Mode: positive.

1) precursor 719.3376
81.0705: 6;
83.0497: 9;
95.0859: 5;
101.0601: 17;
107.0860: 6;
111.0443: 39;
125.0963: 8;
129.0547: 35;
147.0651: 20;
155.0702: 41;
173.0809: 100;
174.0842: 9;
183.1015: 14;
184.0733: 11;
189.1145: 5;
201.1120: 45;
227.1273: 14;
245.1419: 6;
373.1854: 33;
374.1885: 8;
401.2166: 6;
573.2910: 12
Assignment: By mass alone: 129.0547 C6H9O3+, 111.0443 C6H7O2+, 107.0860 C8H11+, 101.0601 C5H9O2+, 83.0497 C5H7O+, 81.0705 C6H9+. Tentative formulas, best first: C36H51N2O13+ (score 0.22, explains 96%). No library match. It comes off at 4.8 min.

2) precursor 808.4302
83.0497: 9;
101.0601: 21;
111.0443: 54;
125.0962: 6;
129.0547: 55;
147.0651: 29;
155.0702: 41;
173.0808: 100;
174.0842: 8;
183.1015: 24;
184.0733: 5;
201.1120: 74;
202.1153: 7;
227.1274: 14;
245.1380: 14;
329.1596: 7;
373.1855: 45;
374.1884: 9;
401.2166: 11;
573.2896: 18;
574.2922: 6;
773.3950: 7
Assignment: Ion C38H66NO17+, likely [M+NH4]+ of C38H62O17; structure open. It comes off at 4.9 min.

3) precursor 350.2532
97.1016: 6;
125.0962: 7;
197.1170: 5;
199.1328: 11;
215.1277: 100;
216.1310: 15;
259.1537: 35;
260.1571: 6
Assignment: Ion formula C17H36NO6+; adduct and structure open. Much of the strong signal is not assigned to this ion. It comes off at 4.8 min.

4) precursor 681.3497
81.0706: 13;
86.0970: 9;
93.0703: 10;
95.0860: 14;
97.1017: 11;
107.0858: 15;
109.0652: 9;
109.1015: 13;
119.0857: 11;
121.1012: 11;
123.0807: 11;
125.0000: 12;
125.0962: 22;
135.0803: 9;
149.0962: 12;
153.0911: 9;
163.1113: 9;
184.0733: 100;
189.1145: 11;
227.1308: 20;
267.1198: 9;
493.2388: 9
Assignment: By mass alone: 119.0857 C9H11+, 109.1015 C8H13+, 107.0858 C8H11+, 97.1017 C7H13+, 95.0860 C7H11+, 93.0703 C7H9+, 86.0970 C5H12N+, 81.0706 C6H9+. No formula scored well. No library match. It comes off at 4.9 min.

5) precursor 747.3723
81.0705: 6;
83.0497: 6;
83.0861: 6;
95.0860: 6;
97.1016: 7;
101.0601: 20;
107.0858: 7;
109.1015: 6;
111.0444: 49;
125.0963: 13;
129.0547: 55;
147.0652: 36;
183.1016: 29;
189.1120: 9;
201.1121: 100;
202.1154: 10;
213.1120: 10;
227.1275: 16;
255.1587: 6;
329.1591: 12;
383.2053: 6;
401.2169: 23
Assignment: By mass alone: 129.0547 C6H9O3+, 111.0444 C6H7O2+, 109.1015 C8H13+, 107.0858 C8H11+, 101.0601 C5H9O2+, 97.1016 C7H13+, 83.0861 C6H11+, 83.0497 C5H7O+. Tentative formulas, best first: C43H55O11+ (score 0.46, explains 96%). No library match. It comes off at 5.0 min.

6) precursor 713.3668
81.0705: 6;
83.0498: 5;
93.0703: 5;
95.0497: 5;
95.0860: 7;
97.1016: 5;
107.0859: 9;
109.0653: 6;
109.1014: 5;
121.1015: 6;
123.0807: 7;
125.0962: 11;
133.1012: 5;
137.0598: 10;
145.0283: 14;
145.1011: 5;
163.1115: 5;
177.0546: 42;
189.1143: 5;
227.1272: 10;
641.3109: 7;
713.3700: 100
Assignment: By mass alone: 133.1012 C10H13+, 109.0653 C7H9O+, 107.0859 C8H11+, 97.1016 C7H13+, 95.0860 C7H11+, 95.0497 C6H7O+, 93.0703 C7H9+, 81.0705 C6H9+. Tentative formulas, best first: C43H53O9+ (score 0.22, explains 96%). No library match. It comes off at 4.9 min.

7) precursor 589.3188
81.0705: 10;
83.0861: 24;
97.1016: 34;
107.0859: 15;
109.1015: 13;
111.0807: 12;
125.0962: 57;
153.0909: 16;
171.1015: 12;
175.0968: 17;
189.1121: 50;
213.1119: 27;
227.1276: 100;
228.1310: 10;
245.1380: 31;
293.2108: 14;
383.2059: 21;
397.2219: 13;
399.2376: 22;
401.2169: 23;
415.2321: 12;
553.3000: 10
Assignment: Precursor loses 2 H2O to 553.3000. Best ion formula, uncertain: C29H49O12+. It comes off at 4.8 min.

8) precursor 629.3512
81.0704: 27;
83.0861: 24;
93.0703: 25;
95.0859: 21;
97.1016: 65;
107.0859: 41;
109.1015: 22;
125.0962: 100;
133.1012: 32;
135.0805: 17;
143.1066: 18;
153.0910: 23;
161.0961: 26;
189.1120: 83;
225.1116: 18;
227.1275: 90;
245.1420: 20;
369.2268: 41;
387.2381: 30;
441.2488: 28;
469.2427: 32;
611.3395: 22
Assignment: By mass alone: 133.1012 C10H13+, 109.1015 C8H13+, 107.0859 C8H11+, 97.1016 C7H13+, 95.0859 C7H11+, 93.0703 C7H9+, 83.0861 C6H11+, 81.0704 C6H9+. Tentative formulas, best first: C32H53O12+ (score 0.72, explains 92%); C30H54NaO12+ (score 0.12, explains 96%). Top candidate: [M+H]+ of C32H52O12. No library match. It comes off at 4.9 min.

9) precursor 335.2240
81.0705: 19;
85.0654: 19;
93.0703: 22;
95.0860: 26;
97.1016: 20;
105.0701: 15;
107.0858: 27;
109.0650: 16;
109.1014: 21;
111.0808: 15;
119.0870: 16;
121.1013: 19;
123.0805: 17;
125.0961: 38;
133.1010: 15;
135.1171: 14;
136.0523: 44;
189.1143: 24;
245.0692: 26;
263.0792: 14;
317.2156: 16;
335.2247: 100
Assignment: By mass alone: 109.1014 C8H13+, 109.0650 C7H9O+, 107.0858 C8H11+, 97.1016 C7H13+, 95.0860 C7H11+, 93.0703 C7H9+, 85.0654 C5H9O+, 81.0705 C6H9+. No formula scored well. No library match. It comes off at 4.7 min.

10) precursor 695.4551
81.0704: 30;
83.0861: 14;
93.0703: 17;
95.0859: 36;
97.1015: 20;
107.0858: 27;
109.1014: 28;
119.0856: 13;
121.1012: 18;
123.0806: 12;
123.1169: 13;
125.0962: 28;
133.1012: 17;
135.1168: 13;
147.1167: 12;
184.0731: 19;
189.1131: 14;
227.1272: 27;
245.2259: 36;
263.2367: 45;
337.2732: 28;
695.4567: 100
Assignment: By mass alone: 133.1012 C10H13+, 109.1014 C8H13+, 107.0858 C8H11+, 97.1015 C7H13+, 95.0859 C7H11+, 93.0703 C7H9+, 83.0861 C6H11+, 81.0704 C6H9+. No formula scored well. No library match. It comes off at 5.0 min.

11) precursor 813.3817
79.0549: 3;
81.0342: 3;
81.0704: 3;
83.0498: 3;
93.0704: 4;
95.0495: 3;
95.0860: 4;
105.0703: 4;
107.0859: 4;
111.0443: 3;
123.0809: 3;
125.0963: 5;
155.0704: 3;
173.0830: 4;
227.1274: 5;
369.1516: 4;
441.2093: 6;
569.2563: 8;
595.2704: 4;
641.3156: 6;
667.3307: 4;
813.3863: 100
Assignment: By mass alone: 107.0859 C8H11+, 105.0703 C8H9+, 95.0860 C7H11+, 93.0704 C7H9+, 83.0498 C5H7O+, 81.0704 C6H9+, 81.0342 C5H5O+, 79.0549 C6H7+. No formula scored well. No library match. It comes off at 4.9 min.

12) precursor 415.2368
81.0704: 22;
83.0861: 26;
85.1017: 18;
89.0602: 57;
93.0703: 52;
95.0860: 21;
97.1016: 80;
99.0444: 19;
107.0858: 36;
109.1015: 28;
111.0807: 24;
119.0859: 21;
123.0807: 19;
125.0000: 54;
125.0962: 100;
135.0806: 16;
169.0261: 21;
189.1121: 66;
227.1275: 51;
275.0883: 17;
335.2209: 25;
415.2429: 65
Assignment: By mass alone: 111.0807 C7H11O+, 109.1015 C8H13+, 107.0858 C8H11+, 97.1016 C7H13+, 93.0703 C7H9+, 89.0602 C4H9O2+, 83.0861 C6H11+, 81.0704 C6H9+. Often a marker: 89.0602 (polyethylene glycol unit); isomers are possible. No formula scored well. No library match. It comes off at 4.8 min.

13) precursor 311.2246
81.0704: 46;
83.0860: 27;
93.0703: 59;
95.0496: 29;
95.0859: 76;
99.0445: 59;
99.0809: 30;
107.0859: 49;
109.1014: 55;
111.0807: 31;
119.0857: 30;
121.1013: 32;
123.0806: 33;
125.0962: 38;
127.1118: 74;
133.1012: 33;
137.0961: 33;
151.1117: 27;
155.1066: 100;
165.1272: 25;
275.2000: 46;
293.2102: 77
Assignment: By mass alone: 133.1012 C10H13+, 111.0807 C7H11O+, 109.1014 C8H13+, 107.0859 C8H11+, 99.0445 C5H7O2+, 95.0859 C7H11+, 93.0703 C7H9+, 81.0704 C6H9+. No formula scored well. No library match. It comes off at 4.7 min.

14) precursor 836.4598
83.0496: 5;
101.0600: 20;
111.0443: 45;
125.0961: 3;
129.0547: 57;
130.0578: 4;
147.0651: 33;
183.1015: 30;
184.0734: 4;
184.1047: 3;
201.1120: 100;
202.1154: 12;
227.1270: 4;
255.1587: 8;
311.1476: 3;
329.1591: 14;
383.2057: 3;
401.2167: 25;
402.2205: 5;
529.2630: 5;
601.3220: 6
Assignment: Ion C40H70NO17+, likely [M+NH4]+ of C40H66O17; structure open. It comes off at 5.1 min.
Chance of each structure for C40H66O17 [M+NH4]+: O=C(O)CCCCC(=O)OCCCCOC(=O)CCCCC(=O)OCCCCOC(=O)CCCCC(=O)OCCCCOC(=O)CCCCC(=O)OCCCCO (in silico) (0.20); something else (0.80)

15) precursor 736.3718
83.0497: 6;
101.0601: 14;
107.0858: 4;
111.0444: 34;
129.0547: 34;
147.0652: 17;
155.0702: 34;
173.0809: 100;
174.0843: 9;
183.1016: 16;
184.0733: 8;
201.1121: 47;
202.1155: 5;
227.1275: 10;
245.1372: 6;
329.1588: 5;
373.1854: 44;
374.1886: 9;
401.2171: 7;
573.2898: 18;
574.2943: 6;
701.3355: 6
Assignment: Ion C34H58NO16+, likely [M+NH4]+ of C34H54O16; structure open. It comes off at 4.8 min.

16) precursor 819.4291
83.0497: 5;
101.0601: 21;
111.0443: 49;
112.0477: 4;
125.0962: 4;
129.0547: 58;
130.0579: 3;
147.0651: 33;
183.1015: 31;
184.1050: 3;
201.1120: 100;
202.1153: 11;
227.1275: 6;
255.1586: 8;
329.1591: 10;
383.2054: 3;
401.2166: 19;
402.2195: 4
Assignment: By mass alone: 129.0547 C6H9O3+, 111.0443 C6H7O2+, 101.0601 C5H9O2+, 83.0497 C5H7O+. No formula scored well. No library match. It comes off at 5.1 min.

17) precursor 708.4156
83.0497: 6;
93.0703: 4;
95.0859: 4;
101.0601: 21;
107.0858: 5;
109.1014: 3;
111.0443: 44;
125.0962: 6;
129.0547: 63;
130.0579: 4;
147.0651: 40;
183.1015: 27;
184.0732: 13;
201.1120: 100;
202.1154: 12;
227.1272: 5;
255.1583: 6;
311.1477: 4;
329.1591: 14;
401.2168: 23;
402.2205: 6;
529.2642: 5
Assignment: Ion C34H62NO14+, likely [M+NH4]+ of C34H58O14; structure open. It comes off at 4.8 min.
Chance of each structure for C34H58O14 [M+NH4]+: O=C(CCCCC(=O)OCCCCOC(=O)CCCCC(=O)OCCCCOC(=O)CCCCC(=O)OCCCCO)OCCCCO (in silico) (0.14); something else (0.86)

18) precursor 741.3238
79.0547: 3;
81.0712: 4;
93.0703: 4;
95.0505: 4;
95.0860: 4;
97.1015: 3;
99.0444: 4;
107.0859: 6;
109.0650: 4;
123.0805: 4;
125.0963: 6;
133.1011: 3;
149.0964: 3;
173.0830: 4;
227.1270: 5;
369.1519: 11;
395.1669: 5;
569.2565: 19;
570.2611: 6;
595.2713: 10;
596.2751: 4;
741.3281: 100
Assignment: By mass alone: 133.1011 C10H13+, 109.0650 C7H9O+, 107.0859 C8H11+, 99.0444 C5H7O2+, 97.1015 C7H13+, 95.0860 C7H11+, 93.0703 C7H9+, 79.0547 C6H7+. No formula scored well. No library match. It comes off at 4.8 min.

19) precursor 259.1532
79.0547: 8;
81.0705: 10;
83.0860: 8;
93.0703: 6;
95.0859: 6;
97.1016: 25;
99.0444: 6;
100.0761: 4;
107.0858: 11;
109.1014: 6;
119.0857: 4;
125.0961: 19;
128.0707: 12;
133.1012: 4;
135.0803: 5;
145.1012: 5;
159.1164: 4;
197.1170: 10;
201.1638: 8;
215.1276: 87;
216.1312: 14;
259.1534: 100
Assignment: Precursor loses C6H10O5 to 97.1016. Tentatively 1,4,7-trioxacyclohexadecane-8,16-dione, O=C1CCCCCCCC(=O)OCCOCCO1 (C13H22O5, [M+H]+). It comes off at 4.7 min.
Chance of each structure: 1,4,7-trioxacyclohexadecane-8,16-dione, O=C1CCCCCCCC(=O)OCCOCCO1 as [M+H]+ (0.51); 9-[2-(2-hydroxyethoxy)ethoxy]-9-oxononanoic acid, O=C(O)CCCCCCCC(=O)OCCOCCO as [M+H-H2O]+ (0.05); bis(2-hydroxyethyl) nonanedioate, O=C(CCCCCCCC(=O)OCCO)OCCO as [M+H-H2O]+ (0.04); something else (0.40)

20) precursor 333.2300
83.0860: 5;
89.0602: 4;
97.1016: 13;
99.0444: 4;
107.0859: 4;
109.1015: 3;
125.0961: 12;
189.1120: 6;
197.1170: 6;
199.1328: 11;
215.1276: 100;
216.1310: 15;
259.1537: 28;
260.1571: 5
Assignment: By mass alone: 97.1016 C7H13+. No formula scored well. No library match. It comes off at 4.8 min.

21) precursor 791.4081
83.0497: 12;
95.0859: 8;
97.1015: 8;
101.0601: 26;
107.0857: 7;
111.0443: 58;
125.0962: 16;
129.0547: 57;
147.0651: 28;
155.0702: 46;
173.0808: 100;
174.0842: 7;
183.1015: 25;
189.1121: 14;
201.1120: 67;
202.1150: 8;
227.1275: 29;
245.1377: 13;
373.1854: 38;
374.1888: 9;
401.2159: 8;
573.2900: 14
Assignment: Ion C38H63O17+, likely [M+H]+ of C38H62O17; structure open. It comes off at 5.0 min.

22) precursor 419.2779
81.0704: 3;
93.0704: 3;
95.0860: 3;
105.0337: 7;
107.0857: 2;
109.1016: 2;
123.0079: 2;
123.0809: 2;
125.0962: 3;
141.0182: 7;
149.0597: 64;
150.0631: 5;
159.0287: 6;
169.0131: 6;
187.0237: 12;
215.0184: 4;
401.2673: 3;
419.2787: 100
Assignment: Tentative formulas, best first: C25H39O5+ (score 0.88, explains 80%). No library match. It comes off at 5.0 min.

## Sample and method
Source given for the study: environmental samples
Acquired on: Q-Exactive
Preparation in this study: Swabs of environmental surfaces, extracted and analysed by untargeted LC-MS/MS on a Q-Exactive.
Sample metadata: material: environmental swab; setting: human habitat
Dataset: MS Human Habitat Group 2
Tags: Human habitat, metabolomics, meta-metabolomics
